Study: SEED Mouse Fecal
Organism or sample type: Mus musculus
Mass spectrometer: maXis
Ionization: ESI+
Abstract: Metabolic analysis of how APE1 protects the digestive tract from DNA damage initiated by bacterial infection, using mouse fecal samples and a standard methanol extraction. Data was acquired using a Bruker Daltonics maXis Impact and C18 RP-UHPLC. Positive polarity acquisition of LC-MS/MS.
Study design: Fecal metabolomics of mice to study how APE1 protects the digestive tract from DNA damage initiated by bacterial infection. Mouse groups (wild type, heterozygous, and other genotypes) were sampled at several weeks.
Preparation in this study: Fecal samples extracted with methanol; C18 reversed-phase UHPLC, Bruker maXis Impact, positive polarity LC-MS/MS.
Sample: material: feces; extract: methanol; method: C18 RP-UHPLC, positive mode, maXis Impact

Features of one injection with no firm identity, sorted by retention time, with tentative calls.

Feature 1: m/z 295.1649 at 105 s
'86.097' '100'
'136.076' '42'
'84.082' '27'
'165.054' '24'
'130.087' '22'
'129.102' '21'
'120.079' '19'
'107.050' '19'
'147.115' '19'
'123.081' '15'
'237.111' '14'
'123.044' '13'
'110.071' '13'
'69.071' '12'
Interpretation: Likely H-Leu-Tyr-OH, CC(C)CC(N)C(=O)NC(Cc1ccc(O)cc1)C(=O)O or a close isomer (C15H22N2O4, [M+H]+). Class: Carboxylic acids and derivatives.
Annotated peaks: 237.111 C13H17O4+ | 165.054 C9H9O3+ | 147.115 C6H15N2O2+ | 136.076 C8H10NO+ | 130.087 C6H12NO2+ | 129.102 C6H13N2O+ | 123.081 C8H11O+ | 123.044 C7H7O2+ | 107.050 C7H7O+ | 86.097 C5H12N+ | 84.082 C5H10N+ | 69.071 C5H9+
Chance of each structure for C15H22N2O4 [M+H]+: H-Leu-Tyr-OH, CC(C)CC(N)C(=O)NC(Cc1ccc(O)cc1)C(=O)O 26% | Ile-Tyr, CCC(C)C(N)C(=O)NC(Cc1ccc(O)cc1)C(=O)O 13% | 2-(6-aminohexanoylamino)-3-(4-hydroxyphenyl)propanoic acid, NCCCCCC(=O)NC(Cc1ccc(O)cc1)C(=O)O 4% | not listed 57%

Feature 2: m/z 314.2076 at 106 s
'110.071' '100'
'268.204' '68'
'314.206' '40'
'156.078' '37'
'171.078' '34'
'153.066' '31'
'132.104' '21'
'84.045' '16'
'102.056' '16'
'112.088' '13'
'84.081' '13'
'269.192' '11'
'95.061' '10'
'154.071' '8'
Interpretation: Ion formula C15H28N3O4+; adduct and structure open. This scan alone may not settle the call.
Annotated peaks: 314.206 C15H28N3O4+ precursor | 268.204 C14H26N3O2+ | 171.078 C7H11N2O3+ | 156.078 C6H10N3O2+ | 153.066 C7H9N2O2+ | 132.104 C6H14NO2+ | 112.088 C5H10N3+ | 110.071 C5H8N3+ | 102.056 C4H8NO2+ | 95.061 C5H7N2+ | 84.081 C5H10N+ | 84.045 C4H6NO+

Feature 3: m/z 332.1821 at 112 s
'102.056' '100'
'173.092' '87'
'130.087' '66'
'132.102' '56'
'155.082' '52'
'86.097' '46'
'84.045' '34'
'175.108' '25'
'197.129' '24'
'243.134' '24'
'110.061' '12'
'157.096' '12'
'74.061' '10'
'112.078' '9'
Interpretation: Likely formula C14H25N3O6 ([M+H]+, ion C14H26N3O6+).
Annotated peaks: 243.134 C11H19N2O4+ | 197.129 C10H17N2O2+ | 175.108 C7H15N2O3+ | 173.092 C7H13N2O3+ | 157.096 C7H13N2O2+ | 155.082 C7H11N2O2+ | 132.102 C6H14NO2+ | 130.087 C6H12NO2+ | 112.078 C6H10NO+ | 110.061 C6H8NO+ | 102.056 C4H8NO2+ | 86.097 C5H12N+ | 84.045 C4H6NO+ | 74.061 C3H8NO+

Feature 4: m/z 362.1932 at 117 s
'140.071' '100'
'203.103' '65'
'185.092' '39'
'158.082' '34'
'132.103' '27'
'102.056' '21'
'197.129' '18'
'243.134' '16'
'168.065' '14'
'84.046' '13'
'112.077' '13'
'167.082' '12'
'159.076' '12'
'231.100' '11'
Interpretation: [M+H]+ of C15H27N3O7; a weak lead is Glu-Thr-Ile, CCC(C)C(NC(=O)C(NC(=O)C(N)CCC(=O)O)C(C)O)C(=O)O or something close to it.
Annotated peaks: 243.134 C11H19N2O4+ | 231.100 C9H15N2O5+ | 203.103 C8H15N2O4+ | 197.129 C10H17N2O2+ | 185.092 C8H13N2O3+ | 168.065 C8H10NO3+ | 167.082 C8H11N2O2+ | 159.076 C6H11N2O3+ | 158.082 C7H12NO3+ | 140.071 C7H10NO2+ | 132.103 C6H14NO2+ | 112.077 C6H10NO+ | 102.056 C4H8NO2+ | 84.046 C4H6NO+

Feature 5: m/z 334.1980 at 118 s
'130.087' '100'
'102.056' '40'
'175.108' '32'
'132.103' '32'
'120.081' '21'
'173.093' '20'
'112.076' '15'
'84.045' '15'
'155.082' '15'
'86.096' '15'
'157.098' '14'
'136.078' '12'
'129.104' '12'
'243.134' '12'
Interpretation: Ion formula probably C14H28N3O6+. Another ion of the same compound would help confirm this.
Annotated peaks: 243.134 C11H19N2O4+ | 175.108 C7H15N2O3+ | 173.093 C7H13N2O3+ | 157.098 C7H13N2O2+ | 155.082 C7H11N2O2+ | 136.078 C8H10NO+ | 132.103 C6H14NO2+ | 130.087 C6H12NO2+ | 129.104 C6H13N2O+ | 120.081 C8H10N+ | 112.076 C6H10NO+ | 102.056 C4H8NO2+ | 86.096 C5H12N+ | 84.045 C4H6NO+

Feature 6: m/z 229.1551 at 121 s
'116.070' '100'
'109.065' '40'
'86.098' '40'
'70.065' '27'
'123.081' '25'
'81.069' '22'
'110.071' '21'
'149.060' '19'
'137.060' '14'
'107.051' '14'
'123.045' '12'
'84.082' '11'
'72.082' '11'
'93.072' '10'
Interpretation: Likely formula C11H20N2O3 ([M+H]+, ion C11H21N2O3+).
Annotated peaks: 137.060 C8H9O2+ | 123.081 C8H11O+ | 123.045 C7H7O2+ | 116.070 C5H10NO2+ | 109.065 C7H9O+ | 107.051 C7H7O+ | 93.072 C7H9+ | 86.098 C5H12N+ | 84.082 C5H10N+ | 81.069 C6H9+ | 72.082 C4H10N+ | 70.065 C4H8N+
Chance of each structure for C11H20N2O3 [M+H]+: Leucylproline, CC(C)CC(N)C(=O)N1CCCC1C(=O)O 15% | not listed 85%

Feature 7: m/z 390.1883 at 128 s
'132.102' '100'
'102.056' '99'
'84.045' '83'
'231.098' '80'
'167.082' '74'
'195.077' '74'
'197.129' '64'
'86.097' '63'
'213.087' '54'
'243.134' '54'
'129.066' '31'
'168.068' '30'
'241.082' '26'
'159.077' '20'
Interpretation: [M+H]+ of C16H27N3O8; a weak lead is Glu-Glu-Ile, CCC(C)C(NC(=O)C(CCC(=O)O)NC(=O)C(N)CCC(=O)O)C(=O)O or something close to it.
Annotated peaks: 243.134 C11H19N2O4+ | 241.082 C10H13N2O5+ | 231.098 C9H15N2O5+ | 213.087 C9H13N2O4+ | 197.129 C10H17N2O2+ | 195.077 C9H11N2O3+ | 168.068 C8H10NO3+ | 167.082 C8H11N2O2+ | 159.077 C6H11N2O3+ | 132.102 C6H14NO2+ | 129.066 C5H9N2O2+ | 102.056 C4H8NO2+ | 86.097 C5H12N+ | 84.045 C4H6NO+
Chance of each structure for C16H27N3O8 [M+H]+: Glu-Glu-Leu, CC(C)CC(NC(=O)C(CCC(=O)O)NC(=O)C(N)CCC(=O)O)C(=O)O 30% | Glu-Glu-Ile, CCC(C)C(NC(=O)C(CCC(=O)O)NC(=O)C(N)CCC(=O)O)C(=O)O 8% | not listed 62%

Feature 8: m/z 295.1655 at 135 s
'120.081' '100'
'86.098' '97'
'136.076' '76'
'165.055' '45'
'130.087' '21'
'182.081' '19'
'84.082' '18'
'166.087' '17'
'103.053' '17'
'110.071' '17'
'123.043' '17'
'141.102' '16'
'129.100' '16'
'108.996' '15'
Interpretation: Likely formula C15H22N2O4 ([M+H]+, ion C15H23N2O4+). This scan alone may not settle the call.
Annotated peaks: 182.081 C9H12NO3+ | 166.087 C9H12NO2+ | 165.055 C9H9O3+ | 141.102 C7H13N2O+ | 136.076 C8H10NO+ | 130.087 C6H12NO2+ | 120.081 C8H10N+ | 103.053 C8H7+ | 86.098 C5H12N+ | 84.082 C5H10N+
Chance of each structure for C15H22N2O4 [M+H]+: H-Leu-Tyr-OH, CC(C)CC(N)C(=O)NC(Cc1ccc(O)cc1)C(=O)O 15% | Ile-Tyr, CCC(C)C(N)C(=O)NC(Cc1ccc(O)cc1)C(=O)O 3% | not listed 82%

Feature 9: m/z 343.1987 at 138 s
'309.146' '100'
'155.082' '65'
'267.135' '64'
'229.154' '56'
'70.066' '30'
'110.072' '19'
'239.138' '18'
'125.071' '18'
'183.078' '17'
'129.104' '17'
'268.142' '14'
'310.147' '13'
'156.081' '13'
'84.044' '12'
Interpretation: Likely formula C15H26N4O5 ([M+H]+, ion C15H27N4O5+).
Annotated peaks: 267.135 C13H19N2O4+ | 229.154 C11H21N2O3+ | 183.078 C8H11N2O3+ | 156.081 C11H10N+ | 155.082 C7H11N2O2+ | 129.104 C6H13N2O+ | 125.071 C6H9N2O+ | 110.072 C5H8N3+ | 84.044 C4H6NO+ | 70.066 C4H8N+

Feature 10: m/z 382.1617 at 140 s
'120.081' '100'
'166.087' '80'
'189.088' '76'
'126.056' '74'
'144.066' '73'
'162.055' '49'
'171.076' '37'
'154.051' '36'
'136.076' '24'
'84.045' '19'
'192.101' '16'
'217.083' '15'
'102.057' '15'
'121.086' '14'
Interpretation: [M+H]+ of C17H23N3O7; a weak lead is Glu-Ser-Phe, NC(CCC(=O)O)C(=O)NC(CO)C(=O)NC(Cc1ccccc1)C(=O)O or something close to it.
Annotated peaks: 217.083 C8H13N2O5+ | 189.088 C7H13N2O4+ | 171.076 C7H11N2O3+ | 166.087 C9H12NO2+ | 162.055 C9H8NO2+ | 154.051 C7H8NO3+ | 144.066 C6H10NO3+ | 136.076 C8H10NO+ | 126.056 C6H8NO2+ | 120.081 C8H10N+ | 102.057 C4H8NO2+ | 84.045 C4H6NO+
Chance of each structure for C17H23N3O7 [M+H]+: Ser-Glu-Phe, NC(CO)C(=O)NC(CCC(=O)O)C(=O)NC(Cc1ccccc1)C(=O)O 30% | Glu-Ser-Phe, NC(CCC(=O)O)C(=O)NC(CO)C(=O)NC(Cc1ccccc1)C(=O)O 5% | Asp-Thr-Phe, CC(O)C(NC(=O)C(N)CC(=O)O)C(=O)NC(Cc1ccccc1)C(=O)O 5% | not listed 60%

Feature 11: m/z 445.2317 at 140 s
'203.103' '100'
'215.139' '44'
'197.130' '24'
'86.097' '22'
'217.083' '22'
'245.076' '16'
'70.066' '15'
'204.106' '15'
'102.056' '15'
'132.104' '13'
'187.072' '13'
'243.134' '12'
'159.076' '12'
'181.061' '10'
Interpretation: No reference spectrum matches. No formula scored well. Fragments with one fitting formula: 102.056 C4H8NO2+, 86.097 C5H12N+, 70.066 C4H8N+. Often a marker: 86.097 (leucine or isoleucine immonium), 70.066 (proline immonium); isomers are possible.

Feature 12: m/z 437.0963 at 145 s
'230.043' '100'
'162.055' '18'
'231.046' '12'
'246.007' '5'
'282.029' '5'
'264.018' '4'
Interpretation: Ion formula probably C20H18N2NaO8+.
Annotated peaks: 230.043 C10H9NNaO4+

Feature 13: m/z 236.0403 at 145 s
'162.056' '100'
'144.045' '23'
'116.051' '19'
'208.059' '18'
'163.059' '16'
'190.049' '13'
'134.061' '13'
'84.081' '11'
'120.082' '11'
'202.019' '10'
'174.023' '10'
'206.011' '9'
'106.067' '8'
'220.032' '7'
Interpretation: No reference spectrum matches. Ranked ion formulas (unconfirmed): C11H10NO3S+, score 0.31.

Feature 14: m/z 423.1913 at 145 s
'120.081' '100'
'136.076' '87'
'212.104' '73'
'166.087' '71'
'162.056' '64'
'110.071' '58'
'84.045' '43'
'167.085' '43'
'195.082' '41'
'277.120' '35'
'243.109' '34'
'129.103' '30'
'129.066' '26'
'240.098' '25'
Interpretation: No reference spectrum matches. Ranked ion formulas (unconfirmed): C19H27N4O7+, score 0.12. Fragments with one fitting formula: 84.045 C4H6NO+. Often a marker: 84.045 (glutamate or glutamine fragment); isomers are possible.

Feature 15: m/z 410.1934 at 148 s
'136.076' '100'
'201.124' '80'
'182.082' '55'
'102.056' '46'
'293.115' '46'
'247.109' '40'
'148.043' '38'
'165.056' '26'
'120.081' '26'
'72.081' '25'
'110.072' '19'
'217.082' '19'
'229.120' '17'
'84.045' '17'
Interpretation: [M+H]+ of C19H27N3O7; a weak lead is Glu-Val-Tyr, CC(C)C(NC(=O)C(N)CCC(=O)O)C(=O)NC(Cc1ccc(O)cc1)C(=O)O or something close to it.
Annotated peaks: 293.115 C14H17N2O5+ | 247.109 C13H15N2O3+ | 229.120 C10H17N2O4+ | 217.082 C8H13N2O5+ | 201.124 C9H17N2O3+ | 182.082 C9H12NO3+ | 165.056 C9H9O3+ | 136.076 C8H10NO+ | 120.081 C8H10N+ | 110.072 C5H8N3+ | 102.056 C4H8NO2+ | 84.045 C4H6NO+ | 72.081 C4H10N+
Chance of each structure for C19H27N3O7 [M+H]+: Glu-Val-Tyr, CC(C)C(NC(=O)C(N)CCC(=O)O)C(=O)NC(Cc1ccc(O)cc1)C(=O)O 8% | Val-Glu-Tyr, CC(C)C(N)C(=O)NC(CCC(=O)O)C(=O)NC(Cc1ccc(O)cc1)C(=O)O 5% | not listed 87%

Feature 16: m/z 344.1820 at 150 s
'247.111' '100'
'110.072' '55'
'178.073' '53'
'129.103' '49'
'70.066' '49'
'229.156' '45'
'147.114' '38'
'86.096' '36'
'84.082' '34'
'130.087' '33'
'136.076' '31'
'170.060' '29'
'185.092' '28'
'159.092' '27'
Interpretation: Ion formula probably C15H26N3O6+. Another ion of the same compound would help confirm this.
Annotated peaks: 247.111 C13H15N2O3+ | 229.156 C11H21N2O3+ | 185.092 C8H13N2O3+ | 178.073 C6H12NO5+ | 170.060 C11H8NO+ | 159.092 C10H11N2+ | 147.114 C6H15N2O2+ | 136.076 C8H10NO+ | 130.087 C6H12NO2+ | 129.103 C6H13N2O+ | 110.072 C5H8N3+ | 86.096 C5H12N+ | 84.082 C5H10N+ | 70.066 C4H8N+

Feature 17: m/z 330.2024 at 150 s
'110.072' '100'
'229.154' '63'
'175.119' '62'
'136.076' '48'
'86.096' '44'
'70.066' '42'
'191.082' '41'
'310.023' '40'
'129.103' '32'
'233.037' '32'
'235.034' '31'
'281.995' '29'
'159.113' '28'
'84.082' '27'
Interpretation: Likely formula C15H27N3O5 ([M+H]+, ion C15H28N3O5+). This scan alone may not settle the call.
Annotated peaks: 229.154 C11H21N2O3+ | 159.113 C7H15N2O2+ | 136.076 C8H10NO+ | 129.103 C6H13N2O+ | 110.072 C5H8N3+ | 86.096 C5H12N+ | 84.082 C5H10N+ | 70.066 C4H8N+

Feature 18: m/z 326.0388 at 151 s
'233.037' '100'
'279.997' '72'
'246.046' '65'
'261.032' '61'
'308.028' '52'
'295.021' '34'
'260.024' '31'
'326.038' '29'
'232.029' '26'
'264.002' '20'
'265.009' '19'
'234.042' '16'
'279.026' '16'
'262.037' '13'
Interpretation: [M+H]+ of C11H11N5O3S2, probably Urothion, CSc1c(C(O)CO)sc2nc3nc(N)[nH]c(=O)c3nc12.
Annotated peaks: 326.038 C11H12N5O3S2+ precursor | 308.028 C11H10N5O2S2+ | 279.997 C9H6N5O2S2+ | 264.002 C9H6N5OS2+ (piece *c1sc2nc3nc(N)[nH]c(=O)c3nc2c1SC) | 260.024 C10H6N5O2S+ | 246.046 C10H8N5OS+ | 232.029 C9H6N5OS+
Chance of each structure for C11H11N5O3S2 [M+H]+: Urothion, CSc1c(C(O)CO)sc2nc3nc(N)[nH]c(=O)c3nc12 79% | not listed 21%

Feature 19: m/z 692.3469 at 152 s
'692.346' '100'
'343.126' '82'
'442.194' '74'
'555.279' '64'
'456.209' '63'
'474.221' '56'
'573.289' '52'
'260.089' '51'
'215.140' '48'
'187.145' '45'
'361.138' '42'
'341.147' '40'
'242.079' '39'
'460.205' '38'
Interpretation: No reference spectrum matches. No formula scored well.

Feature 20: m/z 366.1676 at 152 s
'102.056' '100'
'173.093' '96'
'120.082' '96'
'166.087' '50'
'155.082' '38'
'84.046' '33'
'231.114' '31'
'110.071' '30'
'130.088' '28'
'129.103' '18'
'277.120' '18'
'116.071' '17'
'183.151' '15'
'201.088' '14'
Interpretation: [M+H]+ of C17H23N3O6; a weak lead is Glu-Ala-Phe, CC(NC(=O)C(N)CCC(=O)O)C(=O)NC(Cc1ccccc1)C(=O)O or something close to it.
Annotated peaks: 277.120 C14H17N2O4+ | 231.114 C13H15N2O2+ | 201.088 C8H13N2O4+ | 183.151 C10H19N2O+ | 173.093 C7H13N2O3+ | 166.087 C9H12NO2+ | 155.082 C7H11N2O2+ | 130.088 C6H12NO2+ | 129.103 C6H13N2O+ | 120.082 C8H10N+ | 116.071 C5H10NO2+ | 110.071 C5H8N3+ | 102.056 C4H8NO2+ | 84.046 C4H6NO+
Chance of each structure for C17H23N3O6 [M+H]+: Glu-Ala-Phe, CC(NC(=O)C(N)CCC(=O)O)C(=O)NC(Cc1ccccc1)C(=O)O 18% | Ala-Glu-Phe, CC(N)C(=O)NC(CCC(=O)O)C(=O)NC(Cc1ccccc1)C(=O)O 9% | not listed 73%

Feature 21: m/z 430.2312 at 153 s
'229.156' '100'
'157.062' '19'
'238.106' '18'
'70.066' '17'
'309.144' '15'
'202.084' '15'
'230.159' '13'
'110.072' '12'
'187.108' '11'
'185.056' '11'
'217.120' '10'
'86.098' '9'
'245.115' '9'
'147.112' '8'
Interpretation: Likely formula C18H31N5O7 ([M+H]+, ion C18H32N5O7+).
Annotated peaks: 245.115 C10H17N2O5+ | 229.156 C11H21N2O3+ | 217.120 C9H17N2O4+ | 202.084 C7H12N3O4+ | 187.108 C8H15N2O3+ | 185.056 C7H9N2O4+ | 157.062 C6H9N2O3+ | 110.072 C5H8N3+ | 86.098 C5H12N+ | 70.066 C4H8N+

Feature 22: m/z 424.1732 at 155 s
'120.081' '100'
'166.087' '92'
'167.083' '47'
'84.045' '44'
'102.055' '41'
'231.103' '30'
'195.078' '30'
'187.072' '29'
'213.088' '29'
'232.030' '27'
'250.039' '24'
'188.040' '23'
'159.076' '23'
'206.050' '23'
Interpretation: Ion formula probably C19H26N3O8+.
Annotated peaks: 231.103 C14H15O3+ | 213.088 C9H13N2O4+ | 195.078 C9H11N2O3+ | 188.040 C3H10NO8+ | 187.072 C7H11N2O4+ | 167.083 C8H11N2O2+ | 166.087 C9H12NO2+ | 159.076 C6H11N2O3+ | 120.081 C8H10N+ | 102.055 C4H8NO2+ | 84.045 C4H6NO+
Chance of each structure for C19H25N3O8 [M+H]+: Glu-Glu-Phe, NC(CCC(=O)O)C(=O)NC(CCC(=O)O)C(=O)NC(Cc1ccccc1)C(=O)O 15% | NC(CCC(=O)O)C(=O)NC(CCC(=O)NC(Cc1ccccc1)C(=O)O)C(=O)O 6% | Phe-Glu-Glu, NC(Cc1ccccc1)C(=O)NC(CCC(=O)O)C(=O)NC(CCC(=O)O)C(=O)O 4% | CC(C(=O)O)C(NC(=O)C(N)CCC(=O)O)C(=O)NC(Cc1ccccc1)C(=O)O (in silico) 3% | not listed 72%

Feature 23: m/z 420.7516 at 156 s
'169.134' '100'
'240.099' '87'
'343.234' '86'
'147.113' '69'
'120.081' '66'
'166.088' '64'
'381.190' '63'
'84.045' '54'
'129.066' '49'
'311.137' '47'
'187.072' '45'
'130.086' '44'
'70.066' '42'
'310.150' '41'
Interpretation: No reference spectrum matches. No formula scored well. Fragments with one fitting formula: 70.066 C4H8N+. Often a marker: 70.066 (proline immonium); isomers are possible.

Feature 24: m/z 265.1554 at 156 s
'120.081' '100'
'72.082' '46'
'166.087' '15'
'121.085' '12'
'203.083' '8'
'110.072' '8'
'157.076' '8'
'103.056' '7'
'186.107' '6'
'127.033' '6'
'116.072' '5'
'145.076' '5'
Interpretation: Likely formula C14H20N2O3 ([M+H]+, ion C14H21N2O3+).
Annotated peaks: 203.083 C11H11N2O2+ | 166.087 C9H12NO2+ | 145.076 C9H9N2+ | 120.081 C8H10N+ | 116.072 C5H10NO2+ | 103.056 C8H7+ | 72.082 C4H10N+
Chance of each structure for C14H20N2O3 [M+H]+: Valylphenylalanine, CC(C)C(N)C(=O)NC(Cc1ccccc1)C(=O)O 10% | not listed 90%

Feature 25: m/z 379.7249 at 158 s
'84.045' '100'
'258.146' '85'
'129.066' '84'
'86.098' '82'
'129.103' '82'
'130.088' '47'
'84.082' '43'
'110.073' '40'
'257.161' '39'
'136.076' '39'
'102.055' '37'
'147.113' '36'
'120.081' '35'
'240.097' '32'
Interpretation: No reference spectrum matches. No formula scored well. Fragments with one fitting formula: 102.055 C4H8NO2+, 86.098 C5H12N+, 84.082 C5H10N+. Often a marker: 86.098 (leucine or isoleucine immonium), 84.082 (lysine or pipecolate immonium); isomers are possible.

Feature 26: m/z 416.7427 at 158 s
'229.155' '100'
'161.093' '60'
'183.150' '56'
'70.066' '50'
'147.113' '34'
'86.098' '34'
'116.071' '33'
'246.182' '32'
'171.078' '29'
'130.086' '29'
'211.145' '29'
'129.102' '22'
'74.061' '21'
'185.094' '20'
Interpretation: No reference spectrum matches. No formula scored well. Fragments with one fitting formula: 116.071 C5H10NO2+, 86.098 C5H12N+, 74.061 C3H8NO+, 70.066 C4H8N+. Often a marker: 86.098 (leucine or isoleucine immonium), 70.066 (proline immonium); isomers are possible.

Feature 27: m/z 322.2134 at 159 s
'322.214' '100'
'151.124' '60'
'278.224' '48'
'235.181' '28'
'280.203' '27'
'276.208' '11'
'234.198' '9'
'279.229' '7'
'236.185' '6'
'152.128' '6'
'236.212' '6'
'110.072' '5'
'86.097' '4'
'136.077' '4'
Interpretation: Ion formula C17H28N3O3+; adduct and structure open. This scan alone may not settle the call.
Annotated peaks: 322.214 C17H28N3O3+ precursor | 280.203 C15H26N3O2+ | 278.224 C16H28N3O+ | 276.208 C16H26N3O+ | 236.212 C14H26N3+ | 235.181 C14H23N2O+ | 234.198 C14H24N3+ | 151.124 C9H15N2+ | 136.077 C8H10NO+ | 110.072 C5H8N3+ | 86.097 C5H12N+

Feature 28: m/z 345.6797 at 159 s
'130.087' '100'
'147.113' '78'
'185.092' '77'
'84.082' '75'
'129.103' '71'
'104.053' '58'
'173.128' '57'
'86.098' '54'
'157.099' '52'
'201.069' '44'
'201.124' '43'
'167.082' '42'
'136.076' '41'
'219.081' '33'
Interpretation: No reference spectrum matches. No formula scored well. Fragments with one fitting formula: 86.098 C5H12N+, 84.082 C5H10N+. Often a marker: 86.098 (leucine or isoleucine immonium), 84.082 (lysine or pipecolate immonium); isomers are possible.

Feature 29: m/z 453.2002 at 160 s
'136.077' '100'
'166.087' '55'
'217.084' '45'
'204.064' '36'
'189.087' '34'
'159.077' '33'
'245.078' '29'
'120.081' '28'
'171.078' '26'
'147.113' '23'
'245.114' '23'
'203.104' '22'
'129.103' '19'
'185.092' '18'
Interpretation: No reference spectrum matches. No formula scored well.
